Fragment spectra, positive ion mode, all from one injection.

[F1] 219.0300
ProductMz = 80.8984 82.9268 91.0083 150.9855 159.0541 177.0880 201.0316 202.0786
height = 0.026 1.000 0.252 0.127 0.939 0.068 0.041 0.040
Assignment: Reads as inorganic or metal-containing ion. A better scan would help confirm this. It comes off at 1.8 min.

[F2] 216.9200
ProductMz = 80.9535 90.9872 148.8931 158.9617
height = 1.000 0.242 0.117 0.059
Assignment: Reads as inorganic or metal-containing ion. It comes off at 1.8 min.

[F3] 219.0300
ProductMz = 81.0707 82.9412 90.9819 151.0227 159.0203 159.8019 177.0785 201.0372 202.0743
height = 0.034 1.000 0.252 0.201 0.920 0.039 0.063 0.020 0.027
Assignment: Reads as inorganic or metal-containing ion. A better scan would help confirm this. It comes off at 1.8 min.

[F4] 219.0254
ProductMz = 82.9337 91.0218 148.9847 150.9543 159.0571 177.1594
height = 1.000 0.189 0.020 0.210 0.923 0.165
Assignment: Reads as inorganic or metal-containing ion. A better scan would help confirm this. It comes off at 1.8 min.

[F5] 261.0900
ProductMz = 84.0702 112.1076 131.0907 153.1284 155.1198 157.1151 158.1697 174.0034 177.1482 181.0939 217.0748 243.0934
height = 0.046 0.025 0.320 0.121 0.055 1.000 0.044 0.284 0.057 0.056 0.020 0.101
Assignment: Ion formula C8H18N2NaO4S+; adduct and structure open. A better scan would help confirm this. It comes off at 1.8 min.

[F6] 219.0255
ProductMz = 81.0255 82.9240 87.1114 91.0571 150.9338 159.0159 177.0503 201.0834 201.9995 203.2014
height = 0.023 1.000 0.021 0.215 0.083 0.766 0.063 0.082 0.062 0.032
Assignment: Reads as inorganic or metal-containing ion. A better scan would help confirm this. It comes off at 1.8 min.

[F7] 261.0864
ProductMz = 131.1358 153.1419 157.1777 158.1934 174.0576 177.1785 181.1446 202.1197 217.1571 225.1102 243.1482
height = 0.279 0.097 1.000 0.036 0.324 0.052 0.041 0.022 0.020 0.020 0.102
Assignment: Ion formula C8H18N2NaO4S+; adduct and structure open. A better scan would help confirm this. Some main peaks are unassigned, so the spectrum may be mixed. It comes off at 1.8 min.

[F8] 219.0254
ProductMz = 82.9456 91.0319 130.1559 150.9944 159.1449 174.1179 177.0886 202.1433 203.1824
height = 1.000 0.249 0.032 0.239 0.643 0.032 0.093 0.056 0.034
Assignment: Reads as inorganic or metal-containing ion. A better scan would help confirm this. It comes off at 1.8 min.

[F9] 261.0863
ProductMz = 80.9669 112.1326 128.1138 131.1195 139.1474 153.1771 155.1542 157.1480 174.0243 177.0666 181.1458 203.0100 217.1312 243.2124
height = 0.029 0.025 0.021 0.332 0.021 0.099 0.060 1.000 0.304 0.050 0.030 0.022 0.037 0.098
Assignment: Ion formula C8H18N2NaO4S+; adduct and structure open. A better scan would help confirm this. Some main peaks are unassigned, so the spectrum may be mixed. It comes off at 1.9 min.

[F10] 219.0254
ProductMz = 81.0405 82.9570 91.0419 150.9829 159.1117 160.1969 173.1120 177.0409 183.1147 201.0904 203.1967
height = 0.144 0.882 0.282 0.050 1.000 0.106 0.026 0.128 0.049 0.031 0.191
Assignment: Reads as inorganic or metal-containing ion. A better scan would help confirm this. It comes off at 1.9 min.

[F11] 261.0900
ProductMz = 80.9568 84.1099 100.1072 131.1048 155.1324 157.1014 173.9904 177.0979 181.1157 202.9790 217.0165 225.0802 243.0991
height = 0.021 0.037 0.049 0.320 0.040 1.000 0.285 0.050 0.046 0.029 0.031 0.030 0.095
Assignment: Best ion formula, uncertain: C8H18N2NaO4S+. A better scan would help confirm this. It comes off at 1.9 min.

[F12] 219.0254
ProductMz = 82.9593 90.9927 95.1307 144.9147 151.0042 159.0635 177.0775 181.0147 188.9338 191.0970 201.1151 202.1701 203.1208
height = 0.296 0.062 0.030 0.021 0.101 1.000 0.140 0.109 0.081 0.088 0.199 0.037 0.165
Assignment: Reads as inorganic or metal-containing ion. A better scan would help confirm this. It comes off at 1.9 min.

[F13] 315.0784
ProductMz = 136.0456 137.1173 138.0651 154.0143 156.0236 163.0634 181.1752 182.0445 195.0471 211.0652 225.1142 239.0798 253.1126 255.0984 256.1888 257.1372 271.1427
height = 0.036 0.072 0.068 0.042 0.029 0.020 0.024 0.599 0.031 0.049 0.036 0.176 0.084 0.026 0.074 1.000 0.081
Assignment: Ion formula C10H16N2NaO8+; adduct and structure open. A better scan would help confirm this. Some main peaks are unassigned, so the spectrum may be mixed. It comes off at 1.9 min.

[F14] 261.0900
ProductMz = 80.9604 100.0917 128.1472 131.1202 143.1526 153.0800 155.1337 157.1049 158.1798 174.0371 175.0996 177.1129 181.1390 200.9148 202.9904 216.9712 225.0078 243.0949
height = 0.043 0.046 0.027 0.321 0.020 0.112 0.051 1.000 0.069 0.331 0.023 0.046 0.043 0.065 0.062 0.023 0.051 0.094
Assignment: Best ion formula, uncertain: C8H18N2NaO4S+. A better scan would help confirm this. Some main peaks are unassigned, so the spectrum may be mixed. It comes off at 1.9 min.

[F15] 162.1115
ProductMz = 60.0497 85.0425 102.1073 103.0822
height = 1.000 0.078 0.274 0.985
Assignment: Best ion formula, uncertain: C7H16NO3+. A better scan would help confirm this. Some main peaks are unassigned, so the spectrum may be mixed. It comes off at 1.9 min.

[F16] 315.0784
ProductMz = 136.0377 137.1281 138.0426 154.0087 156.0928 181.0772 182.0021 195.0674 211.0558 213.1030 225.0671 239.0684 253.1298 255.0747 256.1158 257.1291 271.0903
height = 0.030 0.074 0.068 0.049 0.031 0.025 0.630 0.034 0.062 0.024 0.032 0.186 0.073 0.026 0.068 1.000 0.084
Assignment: Best ion formula, uncertain: C10H16N2NaO8+. A better scan would help confirm this. Some main peaks are unassigned, so the spectrum may be mixed. It comes off at 1.9 min.

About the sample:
Organism: Homo sapiens
Mass spectrometer: LTQ Orbitrap Velos (Thermo Scientific)
Material: maternal plasma
Data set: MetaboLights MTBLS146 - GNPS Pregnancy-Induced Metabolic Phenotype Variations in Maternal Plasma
